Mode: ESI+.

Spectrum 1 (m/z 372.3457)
- 88.0742 117 C4H10NO+
- 104.0138 31
- 135.1170 37 C10H15+
- 181.1156 25
- 184.1678 26 C11H22NO+
- 191.1456 26
- 239.1796 25
- 253.1966 27
- 280.2713 29
- 282.3161 62 C19H40N+ (C3H6O3 lost)
- 292.2959 31 C20H38N+ (C2H8O3 lost)
- 298.1851 27
- 298.3075 48 C19H40NO+ (C3H6O2 lost)
- 299.3132 31
- 310.3127 150
- 311.3166 31
- 328.3210 251 C20H42NO2+ (C2H4O lost)
- 329.3217 89
- 338.1270 31
- 354.3314 32 C22H44NO2+ (H2O lost)
- 355.2747 26
- 372.3469 999 C22H46NO3+ (precursor)
ID: Best ion formula, uncertain: C22H46NO3+. Retention 8.3 min.

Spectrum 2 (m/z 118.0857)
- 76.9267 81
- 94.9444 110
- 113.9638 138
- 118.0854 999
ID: Composition C5H12NO2+; not identified further. A better scan would help confirm this. Retention 8.3 min.

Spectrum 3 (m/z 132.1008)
- 86.0962 999 C5H12N+ (CH2O2 lost)
- 91.0085 62
- 98.0183 59
- 100.0151 92
- 111.0199 372
- 113.9609 51
- 116.9235 40
- 120.0234 95
- 120.9673 37
- 132.1019 528 C6H14NO2+ (precursor)
ID: Tentatively Leucine, CC(C)CC(N)C(=O)O or a related isomer (C6H13NO2, [M+H]+). Likely class: Carboxylic acids and derivatives. A better scan would help confirm this. Retention 8.3 min.
Ranked candidates for C6H13NO2 [M+H]+: Leucine, CC(C)CC(N)C(=O)O 0.52; Isoleucine, CCC(C)C(N)C(=O)O 0.06; none of these 0.42

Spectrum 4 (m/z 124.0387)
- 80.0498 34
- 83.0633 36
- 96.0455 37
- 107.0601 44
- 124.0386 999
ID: Composition C6H6NO2+; not identified further. A better scan would help confirm this. Retention 8.3 min.

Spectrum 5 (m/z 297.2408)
- 79.0561 140
- 141.1214 146
- 150.9374 98
- 159.0620 82
- 169.1578 239 C11H21O+
- 172.9522 69
- 183.1366 999 C11H19O2+
- 184.1398 154
- 207.0999 69
- 209.1525 77 C13H21O2+ (C5H12O lost)
- 209.1810 72
- 223.1779 122
- 225.1264 98
- 227.1142 103
- 231.1754 101 C16H23O+ (C2H10O2 lost)
- 233.1305 85
- 251.2354 188 C17H31O+ (CH2O2 lost)
- 252.2434 183
- 277.2199 119
- 278.1855 72
- 279.2300 302 C18H31O2+ (H2O lost)
- 295.1127 82
ID: Best ion formula, uncertain: C18H33O3+. Retention 8.3 min.

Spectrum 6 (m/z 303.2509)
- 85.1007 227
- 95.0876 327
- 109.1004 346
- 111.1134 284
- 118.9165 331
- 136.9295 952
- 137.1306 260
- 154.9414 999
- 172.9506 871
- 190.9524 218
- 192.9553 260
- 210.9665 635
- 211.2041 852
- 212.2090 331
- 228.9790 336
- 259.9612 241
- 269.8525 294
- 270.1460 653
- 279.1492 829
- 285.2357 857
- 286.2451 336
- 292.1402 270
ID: Composition C17H35O4+; not identified further. Much of the strong signal is not assigned to this ion. Retention 8.4 min.

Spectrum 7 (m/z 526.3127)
- 88.0394 118 C3H6NO2+
- 98.9834 30
- 106.0490 119 C3H8NO3+
- 155.0095 109 C3H8O5P+
- 173.0192 80 C3H10O6P+
- 184.0715 111 C5H15NO4P+
- 260.0533 26
- 341.3044 999 C21H41O3+
- 342.3085 196
- 343.3091 29
- 354.2989 67 C21H40NO3+
- 355.3033 30
- 421.2688 144 C21H42O6P+
- 422.2745 33
- 508.3031 150 C24H47NO8P+ (H2O lost)
- 509.3057 32
- 524.3726 69
- 526.3125 361 C24H49NO9P+ (precursor)
ID: Likely the lipid LPS 18:0 (C24H48NO9P, [M+H]+). Retention 8.4 min.

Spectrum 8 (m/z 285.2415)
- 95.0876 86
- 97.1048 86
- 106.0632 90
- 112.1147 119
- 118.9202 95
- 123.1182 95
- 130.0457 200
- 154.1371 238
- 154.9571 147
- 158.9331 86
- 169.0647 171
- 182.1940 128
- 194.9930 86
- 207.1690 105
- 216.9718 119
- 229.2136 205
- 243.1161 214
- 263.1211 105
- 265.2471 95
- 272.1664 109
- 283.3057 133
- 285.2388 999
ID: Best ion formula, uncertain: C17H33O3+. A better scan would help confirm this. Retention 8.4 min.

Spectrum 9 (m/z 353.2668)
- 79.0560 128
- 81.0706 88 C6H9+
- 93.0680 72 C7H9+
- 95.0848 123 C7H11+
- 109.1011 188 C8H13+
- 119.0840 67 C9H11+
- 121.1008 112 C9H13+
- 123.1124 62
- 135.1174 80 C10H15+
- 139.1152 92
- 149.1298 65
- 159.1161 201 C12H15+
- 163.1475 167 C12H19+
- 173.1295 82
- 219.1718 71 C15H23O+
- 243.2082 240 C18H27+
- 261.2192 953 C18H29O+ (C3H8O3 lost)
- 262.2241 137
- 263.2239 67
- 335.2564 260 C21H35O3+ (H2O lost)
- 336.2579 58
- 353.2657 999 C21H37O4+ (precursor)
ID: Tentatively the lipid MG 18:3 (C21H36O4, [M+H]+). Retention 8.5 min.

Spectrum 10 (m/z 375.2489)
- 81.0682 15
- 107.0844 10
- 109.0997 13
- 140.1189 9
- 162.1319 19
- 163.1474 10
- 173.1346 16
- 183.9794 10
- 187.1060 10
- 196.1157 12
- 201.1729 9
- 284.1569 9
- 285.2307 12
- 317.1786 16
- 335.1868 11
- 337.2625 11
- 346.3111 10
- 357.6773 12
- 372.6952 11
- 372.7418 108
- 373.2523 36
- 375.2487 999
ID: Composition C21H36NaO4+; not identified further. This ion alone may not settle the call. Retention 8.5 min.

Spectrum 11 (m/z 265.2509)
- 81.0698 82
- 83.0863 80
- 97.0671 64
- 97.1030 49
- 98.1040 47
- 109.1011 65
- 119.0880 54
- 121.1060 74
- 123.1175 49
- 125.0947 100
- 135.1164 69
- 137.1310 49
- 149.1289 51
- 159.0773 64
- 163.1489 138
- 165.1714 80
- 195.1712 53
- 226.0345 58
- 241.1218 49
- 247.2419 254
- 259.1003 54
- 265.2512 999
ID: Composition C18H33O+; not identified further. Retention 8.5 min.

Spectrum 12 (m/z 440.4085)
- 140.0682 24 C7H10NO2+
- 143.0881 18
- 184.0712 19
- 237.9884 15
- 283.2617 176 C18H35O2+
- 284.2630 29
- 285.2462 18
- 300.2884 65 C18H38NO2+
- 301.1065 19
- 319.3880 15
- 340.3181 284 C21H42NO2+
- 341.3244 74
- 351.1861 19
- 357.1682 19
- 357.2212 17
- 375.2391 15
- 379.2075 15
- 421.3206 22
- 438.2458 20
- 438.3244 16
- 438.4026 17
- 440.4100 999
ID: Best ion formula, uncertain: C27H54NO3+. Retention 8.5 min.

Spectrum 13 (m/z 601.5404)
- 85.0999 45 C6H13+
- 123.1165 34
- 155.0094 58
- 163.1480 36
- 173.0224 37
- 184.0748 38
- 185.1540 43 C11H21O2+
- 195.1738 37
- 247.2424 66 C18H31+
- 265.2489 169 C18H33O+
- 283.2635 862 C18H35O2+
- 284.2674 180
- 335.0714 40
- 341.3043 999 C21H41O3+
- 342.3076 204
- 343.3084 67
- 421.2610 39
- 565.3227 76
- 583.3271 258
- 584.3259 71
- 599.3705 45
- 599.4049 40
ID: Best ion formula, uncertain: C36H73O6+. A better scan would help confirm this. Retention 8.5 min.

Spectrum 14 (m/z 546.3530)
- 86.0955 67 C5H12N+
- 104.1080 198 C5H14NO+
- 121.1004 51 C9H13+
- 127.0791 46
- 146.9802 47 C2H5NaO4P+
- 184.0713 206
- 277.2149 69
- 323.2159 44 C17H32NaO4+
- 341.3028 124 C21H41O3+
- 343.3171 51 C21H43O3+
- 432.7888 43
- 461.2691 67
- 487.2801 509 C23H45NaO7P+ (C3H9N lost)
- 488.2885 119
- 507.3763 47
- 524.3721 61
- 526.4130 49
- 529.3717 53
- 543.2771 43
- 543.3347 183
- 544.3416 122
- 546.3536 999 C26H54NNaO7P+ (precursor)
ID: Tentatively the lipid LPC 18:0 (C26H54NO7P, [M+Na]+). Retention 8.5 min.

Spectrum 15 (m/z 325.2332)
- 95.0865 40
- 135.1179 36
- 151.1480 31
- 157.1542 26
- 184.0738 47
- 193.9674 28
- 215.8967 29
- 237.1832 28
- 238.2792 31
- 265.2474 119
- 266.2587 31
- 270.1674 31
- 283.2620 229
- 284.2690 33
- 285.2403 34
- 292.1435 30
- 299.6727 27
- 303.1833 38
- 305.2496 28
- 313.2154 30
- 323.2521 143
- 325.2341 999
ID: Composition C17H34NaO4+; not identified further. This ion alone may not settle the call. Retention 8.5 min.

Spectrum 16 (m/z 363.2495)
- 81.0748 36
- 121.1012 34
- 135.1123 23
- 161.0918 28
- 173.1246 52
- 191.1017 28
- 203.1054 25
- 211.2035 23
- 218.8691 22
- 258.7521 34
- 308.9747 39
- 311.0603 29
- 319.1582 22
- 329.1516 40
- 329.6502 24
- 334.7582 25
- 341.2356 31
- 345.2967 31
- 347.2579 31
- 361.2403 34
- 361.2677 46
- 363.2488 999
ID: Best ion formula, uncertain: C20H36NaO4+. A better scan would help confirm this. Retention 8.5 min.

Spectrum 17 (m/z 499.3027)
- 95.0860 40 C7H11+
- 98.9871 38
- 119.0829 64
- 155.0107 231
- 173.0205 79 C3H10O6P+
- 196.1151 55
- 217.1250 100
- 229.0465 64
- 247.0571 52
- 303.1832 67
- 322.2242 49
- 327.2892 999 C20H39O3+
- 328.2943 208
- 347.2348 310 C18H36O4P+
- 347.7323 115
- 407.2549 45 C20H40O6P+ (C3H8O3 lost)
- 463.2662 41
- 464.2859 39
- 481.2879 139 C23H46O8P+ (H2O lost)
- 496.3411 46
- 497.2905 74
- 497.3323 54
ID: Likely the lipid LPG 17:0 (C23H47O9P, [M+H]+). Retention 8.5 min.

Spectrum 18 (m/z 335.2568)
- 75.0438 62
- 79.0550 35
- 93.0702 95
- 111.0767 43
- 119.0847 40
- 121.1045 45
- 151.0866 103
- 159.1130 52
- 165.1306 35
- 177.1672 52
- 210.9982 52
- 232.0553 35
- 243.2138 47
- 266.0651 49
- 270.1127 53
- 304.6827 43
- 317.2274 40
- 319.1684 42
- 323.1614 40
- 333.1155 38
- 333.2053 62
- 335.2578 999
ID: Best ion formula, uncertain: C21H35O3+. Retention 8.6 min.

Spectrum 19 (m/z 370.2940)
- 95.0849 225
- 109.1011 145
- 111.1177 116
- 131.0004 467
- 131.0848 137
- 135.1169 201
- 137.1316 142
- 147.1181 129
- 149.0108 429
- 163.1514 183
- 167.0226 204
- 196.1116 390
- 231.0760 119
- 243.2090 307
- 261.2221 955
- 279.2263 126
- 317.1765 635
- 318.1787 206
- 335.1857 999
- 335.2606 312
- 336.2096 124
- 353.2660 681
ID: Composition C21H40NO4+; not identified further. Retention 8.6 min.

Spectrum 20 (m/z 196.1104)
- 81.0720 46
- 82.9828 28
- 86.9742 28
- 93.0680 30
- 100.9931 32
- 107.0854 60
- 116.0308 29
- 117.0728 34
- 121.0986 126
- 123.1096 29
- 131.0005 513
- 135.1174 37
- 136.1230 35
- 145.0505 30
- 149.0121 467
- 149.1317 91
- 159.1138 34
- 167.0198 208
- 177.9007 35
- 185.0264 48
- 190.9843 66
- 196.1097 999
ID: Fragments with one fitting formula: 135.1174 C10H15+, 107.0854 C8H11+. Retention 8.6 min.

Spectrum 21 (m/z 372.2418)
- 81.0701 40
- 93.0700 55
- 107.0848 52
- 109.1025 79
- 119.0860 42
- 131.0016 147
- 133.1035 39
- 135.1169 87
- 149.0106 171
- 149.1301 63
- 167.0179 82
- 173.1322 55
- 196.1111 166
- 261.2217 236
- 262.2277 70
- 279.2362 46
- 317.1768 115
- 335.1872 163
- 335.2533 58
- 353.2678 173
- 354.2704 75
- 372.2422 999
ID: Fragments with one fitting formula: 135.1169 C10H15+, 109.1025 C8H13+, 93.0700 C7H9+, 81.0701 C6H9+. Retention 8.6 min.

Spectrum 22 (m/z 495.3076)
- 81.0712 63 C6H9+
- 83.0851 99 C6H11+
- 95.0847 85 C7H11+
- 97.1034 53
- 98.9839 324 H4O4P+
- 109.0985 95
- 135.1153 44 C10H15+
- 155.0095 999 C3H8O5P+
- 156.0130 45
- 161.1306 51 C12H17+
- 173.0198 503 C3H10O6P+
- 184.0718 52
- 229.0471 483
- 247.0564 149
- 318.2055 46
- 320.1805 46
- 323.2905 66 C21H39O2+
- 327.1963 56
- 327.2889 124 C20H39O3+
- 421.2696 51 C21H42O6P+ (C3H6O2 lost)
- 457.3665 55
- 495.3069 479 C24H48O8P+ (precursor)
ID: Likely the lipid LPG O-18:2 (C24H47O8P, [M+H]+). Retention 8.6 min.

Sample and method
Sample origin: Mus musculus
MS platform: maXis
Genotype: wild type
Method: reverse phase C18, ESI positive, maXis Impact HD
Treatment: high-fat diet
Health: NASH, obesity, HCC
Extract: ethanol-water (9:1)
Time: 11 months
Strain: C57Bl/6
Antibiotics: none
Material: feces
Project: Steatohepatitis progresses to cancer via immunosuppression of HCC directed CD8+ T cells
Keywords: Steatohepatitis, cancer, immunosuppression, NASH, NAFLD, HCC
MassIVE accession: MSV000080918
